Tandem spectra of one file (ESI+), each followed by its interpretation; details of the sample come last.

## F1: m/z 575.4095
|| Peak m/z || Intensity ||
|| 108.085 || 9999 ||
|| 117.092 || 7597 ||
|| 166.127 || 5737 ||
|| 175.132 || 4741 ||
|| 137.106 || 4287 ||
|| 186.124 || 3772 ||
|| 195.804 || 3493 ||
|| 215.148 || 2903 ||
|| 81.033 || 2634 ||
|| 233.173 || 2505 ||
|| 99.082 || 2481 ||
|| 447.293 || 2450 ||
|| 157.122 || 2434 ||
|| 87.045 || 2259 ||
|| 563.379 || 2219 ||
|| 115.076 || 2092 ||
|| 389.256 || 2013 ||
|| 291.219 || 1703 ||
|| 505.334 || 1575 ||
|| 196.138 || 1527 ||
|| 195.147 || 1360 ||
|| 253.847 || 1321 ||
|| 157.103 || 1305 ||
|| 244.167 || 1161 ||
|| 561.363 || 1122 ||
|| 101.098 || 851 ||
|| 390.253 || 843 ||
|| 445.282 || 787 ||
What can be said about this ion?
By mass alone: 157.122 C9H17O2+, 137.106 C8H13N2+, 115.076 C6H11O2+. Observed at 8.8 min.

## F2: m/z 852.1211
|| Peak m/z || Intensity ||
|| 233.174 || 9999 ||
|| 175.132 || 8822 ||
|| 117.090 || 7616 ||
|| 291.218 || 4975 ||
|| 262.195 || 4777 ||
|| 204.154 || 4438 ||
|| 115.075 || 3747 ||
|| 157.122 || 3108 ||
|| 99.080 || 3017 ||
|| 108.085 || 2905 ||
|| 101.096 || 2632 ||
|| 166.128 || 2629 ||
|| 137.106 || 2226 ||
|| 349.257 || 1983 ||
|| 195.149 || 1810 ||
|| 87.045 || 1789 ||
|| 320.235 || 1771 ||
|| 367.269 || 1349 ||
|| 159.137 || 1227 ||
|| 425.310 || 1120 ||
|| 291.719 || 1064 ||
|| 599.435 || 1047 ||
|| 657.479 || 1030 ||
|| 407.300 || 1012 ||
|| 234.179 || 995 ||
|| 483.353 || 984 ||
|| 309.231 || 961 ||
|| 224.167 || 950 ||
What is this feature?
By mass alone: 157.122 C9H17O2+, 115.075 C6H11O2+, 101.096 C6H13O+, 99.080 C6H11O+. Observed at 8.8 min.

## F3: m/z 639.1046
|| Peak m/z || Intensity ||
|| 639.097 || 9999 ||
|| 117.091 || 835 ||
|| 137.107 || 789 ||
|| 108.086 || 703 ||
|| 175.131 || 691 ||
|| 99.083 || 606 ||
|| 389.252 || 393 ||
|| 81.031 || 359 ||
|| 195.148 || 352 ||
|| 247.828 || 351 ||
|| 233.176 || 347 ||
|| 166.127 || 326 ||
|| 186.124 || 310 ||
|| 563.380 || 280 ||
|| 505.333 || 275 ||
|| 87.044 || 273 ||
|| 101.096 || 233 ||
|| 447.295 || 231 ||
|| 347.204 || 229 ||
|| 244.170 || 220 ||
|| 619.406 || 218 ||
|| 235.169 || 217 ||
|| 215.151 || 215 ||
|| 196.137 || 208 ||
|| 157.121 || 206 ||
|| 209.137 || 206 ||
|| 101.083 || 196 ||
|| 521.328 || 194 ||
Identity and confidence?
By mass alone: 137.107 C8H13N2+, 117.091 C6H13O2+, 101.096 C6H13O+, 87.044 C4H7O2+. Observed at 8.8 min.

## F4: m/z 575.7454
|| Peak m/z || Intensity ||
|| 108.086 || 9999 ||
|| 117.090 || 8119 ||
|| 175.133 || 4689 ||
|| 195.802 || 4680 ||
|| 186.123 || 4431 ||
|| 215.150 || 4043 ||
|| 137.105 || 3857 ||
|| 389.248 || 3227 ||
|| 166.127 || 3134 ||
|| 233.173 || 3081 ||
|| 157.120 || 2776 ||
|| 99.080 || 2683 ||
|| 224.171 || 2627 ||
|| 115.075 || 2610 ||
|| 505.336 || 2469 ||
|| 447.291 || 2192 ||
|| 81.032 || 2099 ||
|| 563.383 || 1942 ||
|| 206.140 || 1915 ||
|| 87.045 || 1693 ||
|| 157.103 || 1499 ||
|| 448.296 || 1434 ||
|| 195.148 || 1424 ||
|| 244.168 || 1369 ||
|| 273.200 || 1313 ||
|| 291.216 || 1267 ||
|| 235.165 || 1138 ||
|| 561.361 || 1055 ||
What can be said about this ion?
By mass alone: 115.075 C6H11O2+, 99.080 C6H11O+. Observed at 8.8 min.

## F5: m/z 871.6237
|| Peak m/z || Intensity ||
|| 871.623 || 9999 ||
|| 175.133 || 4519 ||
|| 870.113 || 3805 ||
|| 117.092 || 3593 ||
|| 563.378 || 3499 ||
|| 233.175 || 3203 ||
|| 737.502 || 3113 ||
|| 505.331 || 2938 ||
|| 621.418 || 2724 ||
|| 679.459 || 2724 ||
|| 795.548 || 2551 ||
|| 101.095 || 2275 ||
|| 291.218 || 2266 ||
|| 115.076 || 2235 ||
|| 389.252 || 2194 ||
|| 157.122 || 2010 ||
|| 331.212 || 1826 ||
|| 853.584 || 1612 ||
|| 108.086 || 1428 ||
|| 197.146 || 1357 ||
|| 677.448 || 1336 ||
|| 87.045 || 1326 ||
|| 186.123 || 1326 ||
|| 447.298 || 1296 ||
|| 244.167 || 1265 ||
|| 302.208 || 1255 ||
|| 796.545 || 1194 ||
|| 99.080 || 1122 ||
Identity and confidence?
By mass alone: 157.122 C9H17O2+. Observed at 8.8 min.

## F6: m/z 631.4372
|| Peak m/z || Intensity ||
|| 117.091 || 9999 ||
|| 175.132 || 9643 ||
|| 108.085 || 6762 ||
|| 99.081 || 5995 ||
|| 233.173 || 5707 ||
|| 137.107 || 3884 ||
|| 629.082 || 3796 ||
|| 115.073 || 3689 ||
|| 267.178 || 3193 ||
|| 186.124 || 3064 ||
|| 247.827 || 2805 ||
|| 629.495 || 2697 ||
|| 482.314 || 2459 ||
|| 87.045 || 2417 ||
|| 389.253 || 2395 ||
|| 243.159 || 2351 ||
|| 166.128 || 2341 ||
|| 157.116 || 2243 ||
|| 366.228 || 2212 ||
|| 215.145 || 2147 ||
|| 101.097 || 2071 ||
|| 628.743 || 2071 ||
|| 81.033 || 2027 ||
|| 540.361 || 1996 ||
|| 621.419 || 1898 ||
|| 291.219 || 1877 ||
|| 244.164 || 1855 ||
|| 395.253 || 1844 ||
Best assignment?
By mass alone: 137.107 C8H13N2+, 117.091 C6H13O2+. Observed at 8.8 min.

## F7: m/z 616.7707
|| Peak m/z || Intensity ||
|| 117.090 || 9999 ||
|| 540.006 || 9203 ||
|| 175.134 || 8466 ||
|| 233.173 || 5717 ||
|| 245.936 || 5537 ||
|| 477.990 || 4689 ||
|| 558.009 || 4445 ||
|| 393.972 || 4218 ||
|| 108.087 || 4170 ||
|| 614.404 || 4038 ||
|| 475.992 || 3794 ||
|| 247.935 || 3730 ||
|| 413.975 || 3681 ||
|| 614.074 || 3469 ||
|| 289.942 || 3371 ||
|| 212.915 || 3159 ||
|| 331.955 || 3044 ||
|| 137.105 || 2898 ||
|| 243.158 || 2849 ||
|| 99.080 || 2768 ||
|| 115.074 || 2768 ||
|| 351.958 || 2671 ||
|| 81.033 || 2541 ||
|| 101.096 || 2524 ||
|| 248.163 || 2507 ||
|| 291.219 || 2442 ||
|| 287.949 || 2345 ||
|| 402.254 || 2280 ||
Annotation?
By mass alone: 101.096 C6H13O+, 99.080 C6H11O+, 81.033 C5H5O+. Observed at 8.8 min.

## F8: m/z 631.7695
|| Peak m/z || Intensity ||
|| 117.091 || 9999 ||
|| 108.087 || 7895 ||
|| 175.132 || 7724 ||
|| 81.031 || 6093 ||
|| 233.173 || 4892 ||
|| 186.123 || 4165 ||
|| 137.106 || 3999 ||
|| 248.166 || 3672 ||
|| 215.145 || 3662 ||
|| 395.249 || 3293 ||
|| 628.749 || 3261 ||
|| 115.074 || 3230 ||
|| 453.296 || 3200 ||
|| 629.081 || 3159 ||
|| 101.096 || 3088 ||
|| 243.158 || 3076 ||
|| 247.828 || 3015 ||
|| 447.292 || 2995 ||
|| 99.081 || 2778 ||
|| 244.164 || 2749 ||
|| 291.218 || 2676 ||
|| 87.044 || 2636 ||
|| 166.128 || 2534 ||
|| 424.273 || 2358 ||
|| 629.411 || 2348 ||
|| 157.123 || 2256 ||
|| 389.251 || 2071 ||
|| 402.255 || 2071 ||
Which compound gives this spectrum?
By mass alone: 117.091 C6H13O2+, 101.096 C6H13O+, 87.044 C4H7O2+. Observed at 8.9 min.

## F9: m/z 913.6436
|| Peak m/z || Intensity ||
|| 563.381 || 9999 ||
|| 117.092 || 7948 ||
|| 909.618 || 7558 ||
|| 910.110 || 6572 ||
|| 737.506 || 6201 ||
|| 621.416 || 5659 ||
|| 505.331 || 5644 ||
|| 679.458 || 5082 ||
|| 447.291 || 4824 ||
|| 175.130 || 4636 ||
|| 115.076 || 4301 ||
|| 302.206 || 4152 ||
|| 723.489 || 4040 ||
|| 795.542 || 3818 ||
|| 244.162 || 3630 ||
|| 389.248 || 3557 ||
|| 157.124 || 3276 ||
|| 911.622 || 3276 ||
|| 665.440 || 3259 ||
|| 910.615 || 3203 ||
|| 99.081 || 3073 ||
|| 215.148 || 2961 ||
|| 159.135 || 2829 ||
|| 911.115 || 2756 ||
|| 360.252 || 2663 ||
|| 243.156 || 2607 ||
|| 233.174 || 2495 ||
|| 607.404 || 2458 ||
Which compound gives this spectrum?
By mass alone: 115.076 C6H11O2+, 99.081 C6H11O+. Observed at 8.9 min.

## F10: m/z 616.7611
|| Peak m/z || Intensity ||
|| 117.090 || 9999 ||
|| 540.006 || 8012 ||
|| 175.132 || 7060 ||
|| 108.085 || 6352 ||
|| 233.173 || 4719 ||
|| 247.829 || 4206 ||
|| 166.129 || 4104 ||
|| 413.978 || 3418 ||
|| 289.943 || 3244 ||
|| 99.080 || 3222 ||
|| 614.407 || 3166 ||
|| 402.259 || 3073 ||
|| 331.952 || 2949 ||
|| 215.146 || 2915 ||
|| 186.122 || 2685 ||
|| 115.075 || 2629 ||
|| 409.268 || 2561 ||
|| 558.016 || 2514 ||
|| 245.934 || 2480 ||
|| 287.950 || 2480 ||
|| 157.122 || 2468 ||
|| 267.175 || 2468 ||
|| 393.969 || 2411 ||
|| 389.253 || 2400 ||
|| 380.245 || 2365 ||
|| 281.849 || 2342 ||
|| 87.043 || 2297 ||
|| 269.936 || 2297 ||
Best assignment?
Reads as inorganic or metal-containing ion. A better scan would help confirm this. Confidence 0.77. Observed at 8.9 min.

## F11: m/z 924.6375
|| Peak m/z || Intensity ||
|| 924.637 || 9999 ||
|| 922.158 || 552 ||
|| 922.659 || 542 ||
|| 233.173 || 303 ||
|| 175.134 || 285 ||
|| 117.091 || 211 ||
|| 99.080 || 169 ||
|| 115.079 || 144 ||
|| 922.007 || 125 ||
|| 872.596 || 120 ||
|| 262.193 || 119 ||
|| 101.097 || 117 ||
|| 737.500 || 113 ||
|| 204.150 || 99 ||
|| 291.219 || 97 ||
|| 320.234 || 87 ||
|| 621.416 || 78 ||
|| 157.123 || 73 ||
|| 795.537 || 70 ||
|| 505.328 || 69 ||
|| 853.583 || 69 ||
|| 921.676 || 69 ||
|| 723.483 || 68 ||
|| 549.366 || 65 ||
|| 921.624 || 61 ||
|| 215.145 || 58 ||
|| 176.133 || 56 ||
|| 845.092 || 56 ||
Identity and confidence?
By mass alone: 157.123 C9H17O2+, 99.080 C6H11O+. Observed at 8.9 min.

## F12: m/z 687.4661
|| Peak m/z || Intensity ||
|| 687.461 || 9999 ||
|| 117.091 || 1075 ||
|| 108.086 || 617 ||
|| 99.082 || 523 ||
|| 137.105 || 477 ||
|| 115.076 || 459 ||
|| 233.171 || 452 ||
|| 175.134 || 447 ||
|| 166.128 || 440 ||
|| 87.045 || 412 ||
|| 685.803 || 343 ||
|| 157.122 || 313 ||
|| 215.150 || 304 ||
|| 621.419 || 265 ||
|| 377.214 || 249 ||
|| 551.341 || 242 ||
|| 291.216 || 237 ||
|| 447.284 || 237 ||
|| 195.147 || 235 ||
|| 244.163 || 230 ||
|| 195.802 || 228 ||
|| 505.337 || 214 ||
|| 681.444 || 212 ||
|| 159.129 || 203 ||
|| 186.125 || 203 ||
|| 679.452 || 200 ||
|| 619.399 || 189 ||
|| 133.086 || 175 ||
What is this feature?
By mass alone: 157.122 C9H17O2+, 133.086 C6H13O3+, 117.091 C6H13O2+. Commonly read as 133.086 (polyethylene glycol unit), though other structures fit. Observed at 8.9 min.

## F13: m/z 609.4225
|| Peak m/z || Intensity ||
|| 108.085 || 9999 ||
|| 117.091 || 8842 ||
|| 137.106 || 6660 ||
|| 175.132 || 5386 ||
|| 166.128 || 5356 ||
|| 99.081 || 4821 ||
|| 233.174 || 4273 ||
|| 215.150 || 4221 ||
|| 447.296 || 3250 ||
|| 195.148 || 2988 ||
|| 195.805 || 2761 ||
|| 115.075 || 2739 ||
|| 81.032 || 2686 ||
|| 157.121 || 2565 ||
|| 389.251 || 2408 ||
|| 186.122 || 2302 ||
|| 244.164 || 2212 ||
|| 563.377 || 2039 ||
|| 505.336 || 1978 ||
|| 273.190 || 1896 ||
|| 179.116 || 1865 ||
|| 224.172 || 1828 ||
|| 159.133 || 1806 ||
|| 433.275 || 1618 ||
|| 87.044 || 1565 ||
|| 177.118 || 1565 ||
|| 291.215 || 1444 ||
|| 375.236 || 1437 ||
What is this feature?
Mass differences fit C2H6O to 563.377. By mass alone: 117.091 C6H13O2+, 99.081 C6H11O+, 87.044 C4H7O2+. Observed at 8.9 min.

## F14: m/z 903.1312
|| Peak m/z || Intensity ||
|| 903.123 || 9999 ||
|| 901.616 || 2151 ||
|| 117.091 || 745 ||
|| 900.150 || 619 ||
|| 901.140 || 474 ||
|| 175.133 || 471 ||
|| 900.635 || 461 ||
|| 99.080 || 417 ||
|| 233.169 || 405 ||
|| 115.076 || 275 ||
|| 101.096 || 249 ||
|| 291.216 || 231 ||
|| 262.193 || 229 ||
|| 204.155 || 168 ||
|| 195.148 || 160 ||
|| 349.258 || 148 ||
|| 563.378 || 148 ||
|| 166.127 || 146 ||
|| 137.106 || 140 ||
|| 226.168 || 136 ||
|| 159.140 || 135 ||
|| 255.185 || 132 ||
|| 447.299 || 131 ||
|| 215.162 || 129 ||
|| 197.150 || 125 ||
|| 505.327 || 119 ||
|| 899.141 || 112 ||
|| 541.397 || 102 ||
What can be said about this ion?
By mass alone: 137.106 C8H13N2+, 117.091 C6H13O2+, 115.076 C6H11O2+, 101.096 C6H13O+, 99.080 C6H11O+. Observed at 8.9 min.

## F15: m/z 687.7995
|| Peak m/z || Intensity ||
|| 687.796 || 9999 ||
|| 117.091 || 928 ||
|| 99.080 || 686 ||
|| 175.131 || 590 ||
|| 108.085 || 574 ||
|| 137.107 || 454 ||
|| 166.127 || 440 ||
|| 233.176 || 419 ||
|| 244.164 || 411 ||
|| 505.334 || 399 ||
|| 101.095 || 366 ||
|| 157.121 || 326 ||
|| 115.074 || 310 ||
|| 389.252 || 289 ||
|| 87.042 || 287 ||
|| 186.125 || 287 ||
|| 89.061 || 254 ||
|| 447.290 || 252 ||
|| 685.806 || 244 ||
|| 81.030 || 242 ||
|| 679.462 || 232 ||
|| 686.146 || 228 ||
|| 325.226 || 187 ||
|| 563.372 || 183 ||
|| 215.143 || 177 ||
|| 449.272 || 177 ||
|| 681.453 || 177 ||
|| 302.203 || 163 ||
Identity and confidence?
By mass alone: 137.107 C8H13N2+, 117.091 C6H13O2+. Observed at 8.9 min.

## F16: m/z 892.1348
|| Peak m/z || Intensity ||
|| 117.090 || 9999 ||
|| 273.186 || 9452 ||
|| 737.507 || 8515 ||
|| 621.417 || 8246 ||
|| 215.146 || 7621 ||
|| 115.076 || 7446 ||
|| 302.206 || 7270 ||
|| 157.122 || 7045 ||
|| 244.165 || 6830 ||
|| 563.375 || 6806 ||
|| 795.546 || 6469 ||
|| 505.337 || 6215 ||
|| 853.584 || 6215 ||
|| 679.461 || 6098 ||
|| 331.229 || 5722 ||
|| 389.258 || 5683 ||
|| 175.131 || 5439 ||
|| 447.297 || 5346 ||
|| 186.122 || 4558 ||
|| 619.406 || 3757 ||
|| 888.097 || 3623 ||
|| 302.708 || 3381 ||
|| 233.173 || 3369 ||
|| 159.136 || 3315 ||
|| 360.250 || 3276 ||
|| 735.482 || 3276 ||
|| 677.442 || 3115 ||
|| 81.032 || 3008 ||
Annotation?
By mass alone: 157.122 C9H17O2+, 115.076 C6H11O2+. Observed at 8.9 min.

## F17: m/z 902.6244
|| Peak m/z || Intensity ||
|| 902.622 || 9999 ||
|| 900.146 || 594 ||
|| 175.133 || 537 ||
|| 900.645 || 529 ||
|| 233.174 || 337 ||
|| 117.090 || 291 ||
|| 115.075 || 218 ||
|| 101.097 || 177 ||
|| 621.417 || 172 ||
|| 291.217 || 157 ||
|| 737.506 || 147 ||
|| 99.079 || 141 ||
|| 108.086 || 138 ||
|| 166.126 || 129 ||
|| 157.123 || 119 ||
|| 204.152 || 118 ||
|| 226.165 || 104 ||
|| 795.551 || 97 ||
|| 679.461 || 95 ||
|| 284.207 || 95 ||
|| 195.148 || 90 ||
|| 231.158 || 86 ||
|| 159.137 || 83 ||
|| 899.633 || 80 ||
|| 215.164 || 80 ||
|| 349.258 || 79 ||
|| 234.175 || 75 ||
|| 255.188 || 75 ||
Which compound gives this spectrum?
By mass alone: 157.123 C9H17O2+, 115.075 C6H11O2+. Observed at 8.9 min.

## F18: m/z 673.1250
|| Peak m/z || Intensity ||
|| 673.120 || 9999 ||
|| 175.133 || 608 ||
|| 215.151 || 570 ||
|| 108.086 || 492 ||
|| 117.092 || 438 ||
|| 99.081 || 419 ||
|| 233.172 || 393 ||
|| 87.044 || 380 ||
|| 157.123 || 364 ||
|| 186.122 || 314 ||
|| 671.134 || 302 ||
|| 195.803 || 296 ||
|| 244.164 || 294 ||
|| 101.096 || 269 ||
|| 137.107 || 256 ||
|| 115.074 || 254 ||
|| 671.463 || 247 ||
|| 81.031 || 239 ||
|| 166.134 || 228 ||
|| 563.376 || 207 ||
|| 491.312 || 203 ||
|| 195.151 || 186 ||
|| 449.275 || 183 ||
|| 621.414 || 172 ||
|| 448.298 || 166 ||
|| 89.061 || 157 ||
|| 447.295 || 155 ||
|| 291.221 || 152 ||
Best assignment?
By mass alone: 137.107 C8H13N2+, 101.096 C6H13O+, 87.044 C4H7O2+. Observed at 8.9 min.

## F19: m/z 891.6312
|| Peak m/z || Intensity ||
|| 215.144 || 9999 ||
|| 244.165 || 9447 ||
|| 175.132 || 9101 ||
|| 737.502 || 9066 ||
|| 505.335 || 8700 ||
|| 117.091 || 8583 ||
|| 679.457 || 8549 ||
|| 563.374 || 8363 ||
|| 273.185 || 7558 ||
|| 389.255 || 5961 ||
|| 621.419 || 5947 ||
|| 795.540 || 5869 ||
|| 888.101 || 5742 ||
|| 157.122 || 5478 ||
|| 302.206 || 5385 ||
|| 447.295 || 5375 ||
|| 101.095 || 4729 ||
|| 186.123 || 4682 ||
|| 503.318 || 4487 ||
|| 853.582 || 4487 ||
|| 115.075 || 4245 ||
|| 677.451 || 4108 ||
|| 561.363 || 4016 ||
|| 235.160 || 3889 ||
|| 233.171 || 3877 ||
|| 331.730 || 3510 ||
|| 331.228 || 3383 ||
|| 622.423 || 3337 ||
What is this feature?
By mass alone: 157.122 C9H17O2+, 117.091 C6H13O2+. Observed at 9.0 min.
